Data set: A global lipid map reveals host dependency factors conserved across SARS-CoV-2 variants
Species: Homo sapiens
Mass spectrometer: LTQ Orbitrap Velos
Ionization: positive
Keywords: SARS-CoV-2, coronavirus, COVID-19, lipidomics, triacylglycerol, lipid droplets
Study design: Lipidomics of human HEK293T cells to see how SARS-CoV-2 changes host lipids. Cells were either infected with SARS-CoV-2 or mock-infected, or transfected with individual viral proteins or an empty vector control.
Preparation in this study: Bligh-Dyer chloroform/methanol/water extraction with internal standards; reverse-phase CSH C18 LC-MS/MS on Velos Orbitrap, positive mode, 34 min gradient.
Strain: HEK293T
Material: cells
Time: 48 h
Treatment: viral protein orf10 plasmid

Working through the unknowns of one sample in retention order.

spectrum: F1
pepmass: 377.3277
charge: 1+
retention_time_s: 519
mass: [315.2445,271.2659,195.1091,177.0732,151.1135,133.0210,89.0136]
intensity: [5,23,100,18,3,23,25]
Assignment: Composition C21H45O5+; not identified further. This scan alone may not settle the call. Much of the strong signal is not assigned to this ion.

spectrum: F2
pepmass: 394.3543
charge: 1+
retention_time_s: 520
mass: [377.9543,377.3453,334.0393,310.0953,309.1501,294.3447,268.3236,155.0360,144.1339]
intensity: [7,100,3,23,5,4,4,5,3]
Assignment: Tentative composition C21H48NO5+. This ion alone may not settle the call. Much of the strong signal is not assigned to this ion.

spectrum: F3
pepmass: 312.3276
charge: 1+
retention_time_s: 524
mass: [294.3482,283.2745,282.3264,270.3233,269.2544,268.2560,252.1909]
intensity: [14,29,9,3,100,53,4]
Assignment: Tentative composition C20H42NO+. This ion alone may not settle the call. Much of the strong signal is not assigned to this ion.

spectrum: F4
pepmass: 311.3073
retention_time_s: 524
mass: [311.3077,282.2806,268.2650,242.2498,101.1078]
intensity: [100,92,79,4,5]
ion: ["C19H39N2O+ precursor","C18H36NO+ (loss of CH3N)","C17H34NO+ (loss of C2H5N)",null,"C5H13N2+"]
Assignment: C19H39N2O+; most likely C19H38N2O as [M+H]+. No structure assigned. Estimated probability 0.85.

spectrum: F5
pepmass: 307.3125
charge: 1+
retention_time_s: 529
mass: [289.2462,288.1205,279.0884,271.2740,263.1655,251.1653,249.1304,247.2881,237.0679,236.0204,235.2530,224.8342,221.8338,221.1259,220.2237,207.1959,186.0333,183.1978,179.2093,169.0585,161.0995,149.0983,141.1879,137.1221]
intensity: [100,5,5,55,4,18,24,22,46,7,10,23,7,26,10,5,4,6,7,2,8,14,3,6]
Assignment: Tentative composition C20H39N2+. This scan alone may not settle the call. Much of the strong signal is not assigned to this ion.

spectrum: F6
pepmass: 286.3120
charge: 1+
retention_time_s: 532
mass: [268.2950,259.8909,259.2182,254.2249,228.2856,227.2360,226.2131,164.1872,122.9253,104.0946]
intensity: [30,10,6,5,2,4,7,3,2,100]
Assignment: Composition C18H40NO+; not identified further. This scan alone may not settle the call. Much of the strong signal is not assigned to this ion.

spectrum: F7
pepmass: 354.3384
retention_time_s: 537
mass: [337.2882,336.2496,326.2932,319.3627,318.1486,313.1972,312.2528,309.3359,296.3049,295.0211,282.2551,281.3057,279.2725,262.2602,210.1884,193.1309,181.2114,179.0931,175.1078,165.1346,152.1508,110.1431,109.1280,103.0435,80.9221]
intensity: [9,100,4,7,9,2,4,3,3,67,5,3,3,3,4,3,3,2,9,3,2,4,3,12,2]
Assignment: Tentative composition C22H44NO2+. This scan alone may not settle the call. Much of the strong signal is not assigned to this ion.

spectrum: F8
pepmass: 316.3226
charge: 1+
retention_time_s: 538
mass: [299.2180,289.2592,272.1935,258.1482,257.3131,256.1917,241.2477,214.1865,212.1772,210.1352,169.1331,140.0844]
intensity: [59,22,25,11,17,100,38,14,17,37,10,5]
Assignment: Tentative composition C19H42NO2+. This scan alone may not settle the call. Much of the strong signal is not assigned to this ion.

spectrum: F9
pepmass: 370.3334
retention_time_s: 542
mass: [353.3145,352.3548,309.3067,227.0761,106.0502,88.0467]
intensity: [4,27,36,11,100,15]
ion: [null,null,null,null,"C3H8NO3+",null]
Assignment: A weak lead: FA 18:1 amide of diethanolamine, C22H43NO3, [M+H]+. This scan alone may not settle the call. Estimated probability 0.68.

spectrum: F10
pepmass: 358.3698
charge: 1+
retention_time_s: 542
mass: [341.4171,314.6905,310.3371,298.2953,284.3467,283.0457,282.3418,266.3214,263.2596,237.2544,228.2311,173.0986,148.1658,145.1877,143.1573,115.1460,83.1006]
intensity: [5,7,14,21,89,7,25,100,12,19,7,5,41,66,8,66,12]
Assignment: Tentative composition C22H48NO2+. This scan alone may not settle the call. Much of the strong signal is not assigned to this ion.

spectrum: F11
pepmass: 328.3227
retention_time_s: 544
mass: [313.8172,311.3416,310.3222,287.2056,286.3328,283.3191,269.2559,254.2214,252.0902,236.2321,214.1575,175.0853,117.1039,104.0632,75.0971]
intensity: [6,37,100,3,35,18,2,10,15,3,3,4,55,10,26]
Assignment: Composition C20H42NO2+; not identified further. This scan alone may not settle the call. Much of the strong signal is not assigned to this ion.

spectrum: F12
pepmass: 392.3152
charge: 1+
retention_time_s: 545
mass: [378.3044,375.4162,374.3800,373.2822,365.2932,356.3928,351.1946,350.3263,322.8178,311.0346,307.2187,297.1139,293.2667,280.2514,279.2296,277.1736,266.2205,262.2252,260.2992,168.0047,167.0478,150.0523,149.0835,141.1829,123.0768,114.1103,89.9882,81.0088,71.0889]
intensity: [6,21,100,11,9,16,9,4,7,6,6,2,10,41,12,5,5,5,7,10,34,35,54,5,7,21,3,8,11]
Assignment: Composition C22H43NNaO3+; not identified further. This ion alone may not settle the call. Much of the strong signal is not assigned to this ion.

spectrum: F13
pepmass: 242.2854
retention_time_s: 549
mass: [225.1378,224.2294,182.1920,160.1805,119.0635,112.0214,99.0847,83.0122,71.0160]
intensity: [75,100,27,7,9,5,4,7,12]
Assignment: Tentative composition C16H36N+. Much of the strong signal is not assigned to this ion.

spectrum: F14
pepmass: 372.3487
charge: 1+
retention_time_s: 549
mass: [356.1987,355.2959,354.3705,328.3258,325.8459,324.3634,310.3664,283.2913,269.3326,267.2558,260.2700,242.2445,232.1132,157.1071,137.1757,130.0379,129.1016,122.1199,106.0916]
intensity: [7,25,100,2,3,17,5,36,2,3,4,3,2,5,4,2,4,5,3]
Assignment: Tentative composition C22H46NO3+. Much of the strong signal is not assigned to this ion.

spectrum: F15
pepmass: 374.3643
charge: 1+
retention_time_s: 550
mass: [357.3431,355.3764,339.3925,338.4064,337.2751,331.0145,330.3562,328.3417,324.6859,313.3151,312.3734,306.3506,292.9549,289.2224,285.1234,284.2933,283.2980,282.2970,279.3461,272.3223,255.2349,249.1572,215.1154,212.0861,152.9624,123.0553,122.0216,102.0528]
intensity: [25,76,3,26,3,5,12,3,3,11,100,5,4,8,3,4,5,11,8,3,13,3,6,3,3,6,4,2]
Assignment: Tentative composition C22H48NO3+. This scan alone may not settle the call. Much of the strong signal is not assigned to this ion.

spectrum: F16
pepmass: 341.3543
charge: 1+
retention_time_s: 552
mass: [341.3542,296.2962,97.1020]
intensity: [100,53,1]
ion: ["C21H45N2O+ precursor","C19H38NO+ (loss of C2H7N)",null]
Assignment: C21H45N2O+; most likely C21H44N2O as [M+H]+. No structure assigned. Class: Fatty Acyls. Estimated probability 0.73.
Chance of each structure for C21H44N2O [M+H]+: N-[3-(dimethylamino)propyl]hexadecanamide, CCCCCCCCCCCCCCCC(=O)NCCCN(C)C 22% | N-[2-(dimethylamino)ethyl]heptadecanamide, CCCCCCCCCCCCCCCCC(=O)NCCN(C)C 5% | something else 73%
